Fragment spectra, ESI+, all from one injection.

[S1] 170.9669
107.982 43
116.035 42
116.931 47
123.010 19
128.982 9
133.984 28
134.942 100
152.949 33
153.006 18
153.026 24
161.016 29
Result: Likely inorganic or metal-containing ion. This scan alone may not settle the call. RT = 2.5 min

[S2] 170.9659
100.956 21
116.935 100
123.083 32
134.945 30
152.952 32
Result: Likely inorganic or metal-containing ion. RT = 2.5 min

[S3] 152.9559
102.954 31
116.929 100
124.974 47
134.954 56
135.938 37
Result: Best ion formula, uncertain: C3H6BrO2+. This scan alone may not settle the call. Much of the strong signal is not assigned to this ion. RT = 3.0 min

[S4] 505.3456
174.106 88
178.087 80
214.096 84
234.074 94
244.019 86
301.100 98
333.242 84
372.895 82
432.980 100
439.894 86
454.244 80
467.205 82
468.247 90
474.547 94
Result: Best ion formula, uncertain: C29H49N2O3S+. RT = 5.1 min

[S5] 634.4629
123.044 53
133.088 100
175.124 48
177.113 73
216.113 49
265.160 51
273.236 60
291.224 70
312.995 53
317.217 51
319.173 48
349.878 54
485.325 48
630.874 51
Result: Best ion formula, uncertain: C33H64NO10+. This scan alone may not settle the call. RT = 7.1 min

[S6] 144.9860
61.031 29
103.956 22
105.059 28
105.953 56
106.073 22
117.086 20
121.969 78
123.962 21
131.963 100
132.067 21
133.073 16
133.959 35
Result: Likely inorganic or metal-containing ion. RT = 10.8 min

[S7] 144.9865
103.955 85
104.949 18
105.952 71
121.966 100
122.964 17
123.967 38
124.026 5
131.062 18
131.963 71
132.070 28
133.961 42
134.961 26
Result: Likely inorganic or metal-containing ion. RT = 12.4 min

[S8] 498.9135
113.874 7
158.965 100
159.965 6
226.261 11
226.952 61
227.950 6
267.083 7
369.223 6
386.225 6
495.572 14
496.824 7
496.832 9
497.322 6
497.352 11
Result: Likely inorganic or metal-containing ion. This scan alone may not settle the call. RT = 13.1 min

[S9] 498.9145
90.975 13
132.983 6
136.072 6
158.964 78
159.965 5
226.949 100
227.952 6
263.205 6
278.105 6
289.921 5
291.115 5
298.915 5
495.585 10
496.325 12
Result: Likely inorganic or metal-containing ion. This scan alone may not settle the call. RT = 13.2 min

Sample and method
Listed for the study as a whole: Acropora, Porites
Instrument: maXis
Transect sample: D
Material: coral or algae tissue disc
Setting: Flint island
Extract: 70% methanol
Method: maXis qTOF positive mode
Data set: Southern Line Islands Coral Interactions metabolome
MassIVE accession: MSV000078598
